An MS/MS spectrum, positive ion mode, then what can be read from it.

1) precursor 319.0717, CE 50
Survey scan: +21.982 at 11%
74.4498(25) 97.0754(30)[C5H9N2+] 112.0997(63) 200.4817(28) 221.0957(100)[C8H17N2O3S+ (H3PO4 lost)]
ID: C8H20N2O7PS+; most likely C8H19N2O7PS as [M+H]+. No structure assigned. This scan alone may not settle the call. (p = 0.90). tR 15.3 min.
Structure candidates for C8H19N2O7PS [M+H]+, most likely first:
O=P(O)(O)OCCN1CCN(CCS(=O)(=O)O)CC1 (in silico) 19%
not listed 81%

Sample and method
Mass spectrometer: Thermo Orbitrap Exploris 240
Run type: pooled QC
Sample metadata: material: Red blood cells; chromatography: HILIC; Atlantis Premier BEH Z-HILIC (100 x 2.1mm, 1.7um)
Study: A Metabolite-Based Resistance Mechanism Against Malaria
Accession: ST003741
